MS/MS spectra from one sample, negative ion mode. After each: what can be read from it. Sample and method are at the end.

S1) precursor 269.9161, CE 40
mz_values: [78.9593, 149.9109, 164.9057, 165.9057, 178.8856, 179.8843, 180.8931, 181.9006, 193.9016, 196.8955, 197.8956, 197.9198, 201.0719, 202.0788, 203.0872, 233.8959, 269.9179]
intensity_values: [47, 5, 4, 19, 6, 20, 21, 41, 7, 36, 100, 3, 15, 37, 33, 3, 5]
Likely inorganic or metal-containing ion. Estimated probability 0.80. RT = 5.4 min

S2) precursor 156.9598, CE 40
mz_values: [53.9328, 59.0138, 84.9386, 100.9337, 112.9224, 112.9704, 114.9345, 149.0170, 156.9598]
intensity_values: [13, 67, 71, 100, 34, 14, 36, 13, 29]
Likely inorganic or metal-containing ion. Estimated probability 0.65. RT = 5.4 min

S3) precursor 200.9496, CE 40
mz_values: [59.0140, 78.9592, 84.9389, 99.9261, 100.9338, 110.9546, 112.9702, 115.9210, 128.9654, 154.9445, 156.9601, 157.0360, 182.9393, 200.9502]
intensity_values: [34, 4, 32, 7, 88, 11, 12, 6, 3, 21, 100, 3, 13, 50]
Likely inorganic or metal-containing ion. Estimated probability 0.80. RT = 5.4 min

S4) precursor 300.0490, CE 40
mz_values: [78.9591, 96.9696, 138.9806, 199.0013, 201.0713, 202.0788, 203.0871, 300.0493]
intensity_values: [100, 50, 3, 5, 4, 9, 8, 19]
[M-H]- of C8H16NO9P; best candidate, uncertain: N-Acetyl-D-Glucosamine 6-Phosphate, CC(=O)NC1C(O)OC(COP(=O)(O)O)C(O)C1O. Likely class: Organooxygen compounds. Estimated probability 0.61. RT = 5.5 min.
Peak formulas, by exact mass: m/z 78.9591 O3P-; m/z 96.9696 H2O4P-; m/z 199.0013 C4H8O7P- (C4H7NO2 lost); m/z 300.0493 C8H15NO9P- precursor
Candidates for C8H16NO9P [M-H]-, with the chance of each: N-Acetyl-D-Glucosamine 6-Phosphate, CC(=O)NC1C(O)OC(COP(=O)(O)O)C(O)C1O, p=61%; CC(=O)NC(C=O)C(O)C(O)C(O)COP(=O)(O)O, p=7%; none of these, p=32%

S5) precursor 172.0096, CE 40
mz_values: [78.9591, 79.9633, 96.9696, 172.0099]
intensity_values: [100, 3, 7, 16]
C3H8O6P-; most likely C3H9O6P as [M-H]-. No structure assigned. The selected precursor is its M+1 isotope peak. Estimated probability 0.91. RT = 5.4 min

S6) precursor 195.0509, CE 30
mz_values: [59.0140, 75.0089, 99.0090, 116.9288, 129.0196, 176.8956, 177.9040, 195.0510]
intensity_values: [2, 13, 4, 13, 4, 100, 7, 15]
Tentative composition C6H11O7-. The spectrum may be mixed. RT = 5.4 min

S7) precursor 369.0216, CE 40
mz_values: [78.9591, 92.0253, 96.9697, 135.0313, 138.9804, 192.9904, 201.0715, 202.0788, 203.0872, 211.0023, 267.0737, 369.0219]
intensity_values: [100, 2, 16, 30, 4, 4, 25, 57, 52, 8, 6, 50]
Tentatively Inosine-5'-monophosphate, O=c1nc[nH]c2c1ncn2C1OC(COP(=O)(O)O)C(O)C1O or a related isomer (C10H13N4O8P, [M+Na-2H]-). Likely class: Purine nucleotides. This ion alone may not settle the call. Estimated probability 0.54. RT = 5.5 min.
Peak formulas, by exact mass: m/z 78.9591 O3P-; m/z 96.9697 H2O4P-; m/z 267.0737 C10H11N4O5- (NaO3P lost); m/z 369.0219 C10H11N4NaO8P- precursor

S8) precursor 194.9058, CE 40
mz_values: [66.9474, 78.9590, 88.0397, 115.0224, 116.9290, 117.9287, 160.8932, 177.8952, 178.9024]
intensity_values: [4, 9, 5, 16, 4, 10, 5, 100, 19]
Likely inorganic or metal-containing ion. Estimated probability 0.80. RT = 5.5 min

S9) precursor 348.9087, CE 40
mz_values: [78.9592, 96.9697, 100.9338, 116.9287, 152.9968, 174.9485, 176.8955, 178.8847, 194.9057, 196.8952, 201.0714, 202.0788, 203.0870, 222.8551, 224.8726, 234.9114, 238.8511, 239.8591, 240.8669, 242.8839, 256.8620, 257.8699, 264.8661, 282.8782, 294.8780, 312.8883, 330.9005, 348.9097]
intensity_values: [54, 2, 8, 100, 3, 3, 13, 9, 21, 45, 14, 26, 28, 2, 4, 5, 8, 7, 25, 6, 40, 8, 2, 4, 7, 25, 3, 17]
Likely inorganic or metal-containing ion. Estimated probability 0.80. RT = 5.4 min

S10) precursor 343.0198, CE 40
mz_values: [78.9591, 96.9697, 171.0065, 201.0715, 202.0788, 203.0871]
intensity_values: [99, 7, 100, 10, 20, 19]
Tentative composition C6H17O12P2-. Estimated probability 0.86. RT = 5.4 min.
Peak formulas, by exact mass: m/z 78.9591 O3P-; m/z 96.9697 H2O4P-; m/z 171.0065 C3H8O6P- (C3H9O6P lost)

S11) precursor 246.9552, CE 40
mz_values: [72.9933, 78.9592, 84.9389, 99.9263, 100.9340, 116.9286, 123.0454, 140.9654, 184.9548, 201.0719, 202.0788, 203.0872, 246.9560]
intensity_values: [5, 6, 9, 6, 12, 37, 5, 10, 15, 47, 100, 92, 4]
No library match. No confident formula. Low-mass fragments fit 72.9933 C2HO3-. RT = 5.5 min

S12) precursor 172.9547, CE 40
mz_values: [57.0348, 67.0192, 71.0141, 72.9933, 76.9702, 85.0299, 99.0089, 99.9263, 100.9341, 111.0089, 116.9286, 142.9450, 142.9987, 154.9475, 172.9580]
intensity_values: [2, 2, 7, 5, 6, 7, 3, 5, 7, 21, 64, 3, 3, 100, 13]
Likely inorganic or metal-containing ion. Estimated probability 0.80. The spectrum may be mixed. RT = 5.5 min

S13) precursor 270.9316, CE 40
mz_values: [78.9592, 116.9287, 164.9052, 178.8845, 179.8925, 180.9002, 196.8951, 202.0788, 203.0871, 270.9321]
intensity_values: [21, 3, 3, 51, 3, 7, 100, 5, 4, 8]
Likely inorganic or metal-containing ion. Estimated probability 0.80. RT = 5.4 min

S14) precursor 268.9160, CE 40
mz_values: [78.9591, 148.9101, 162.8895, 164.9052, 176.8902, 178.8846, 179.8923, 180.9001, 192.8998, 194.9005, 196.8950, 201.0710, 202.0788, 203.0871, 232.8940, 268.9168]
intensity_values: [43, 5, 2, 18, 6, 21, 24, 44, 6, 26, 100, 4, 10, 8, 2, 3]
Likely inorganic or metal-containing ion. Estimated probability 0.80. RT = 5.4 min

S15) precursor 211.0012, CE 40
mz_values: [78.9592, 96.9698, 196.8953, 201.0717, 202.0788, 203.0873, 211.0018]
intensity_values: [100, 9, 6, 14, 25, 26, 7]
C5H8O7P-; most likely C5H9O7P as [M-H]-. No structure assigned. Estimated probability 0.84. RT = 5.4 min.
Peak formulas, by exact mass: m/z 78.9592 O3P- (C5H8O4 lost); m/z 96.9698 H2O4P- (C5H6O3 lost); m/z 211.0018 C5H8O7P- precursor
Candidates for C5H9O7P [M-H]-, with the chance of each: O=P1(O)OC2OCC(O)C(O)C2O1, p=30%; O=P1(O)OC2OC(CO)C(O)C2O1, p=17%; O=P1(O)OCC2OC(O1)C(O)C2O, p=7%; none of these, p=46%

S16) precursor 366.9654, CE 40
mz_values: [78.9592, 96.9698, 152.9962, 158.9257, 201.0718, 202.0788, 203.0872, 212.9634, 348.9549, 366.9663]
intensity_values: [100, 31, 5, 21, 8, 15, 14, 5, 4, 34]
Likely inorganic or metal-containing ion. Estimated probability 0.80. RT = 5.4 min

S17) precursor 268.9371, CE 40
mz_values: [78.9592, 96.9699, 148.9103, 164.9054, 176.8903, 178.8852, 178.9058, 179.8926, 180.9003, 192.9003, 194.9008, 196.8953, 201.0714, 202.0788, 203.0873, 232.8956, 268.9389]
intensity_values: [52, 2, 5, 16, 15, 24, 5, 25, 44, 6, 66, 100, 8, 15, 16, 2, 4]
Likely inorganic or metal-containing ion. Estimated probability 0.80. The spectrum may be mixed. RT = 5.4 min

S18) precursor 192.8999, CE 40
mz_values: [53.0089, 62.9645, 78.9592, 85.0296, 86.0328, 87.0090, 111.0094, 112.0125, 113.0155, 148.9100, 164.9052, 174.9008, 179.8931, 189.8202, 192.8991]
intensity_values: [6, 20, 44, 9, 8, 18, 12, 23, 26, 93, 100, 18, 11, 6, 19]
Likely inorganic or metal-containing ion. Estimated probability 0.80. RT = 5.4 min

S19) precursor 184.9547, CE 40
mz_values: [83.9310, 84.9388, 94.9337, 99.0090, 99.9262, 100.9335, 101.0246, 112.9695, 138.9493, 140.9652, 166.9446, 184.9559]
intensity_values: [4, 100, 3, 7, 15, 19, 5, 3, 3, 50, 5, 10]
Likely inorganic or metal-containing ion. Estimated probability 0.80. RT = 5.5 min

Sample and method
MS platform: Thermo Orbitrap Exploris 120
Sample metadata: run type: pooled QC; chromatography: HILIC; Premier ZHILIC column (2.1 × 100 mm, 1.7 μm); material: Colon
Study: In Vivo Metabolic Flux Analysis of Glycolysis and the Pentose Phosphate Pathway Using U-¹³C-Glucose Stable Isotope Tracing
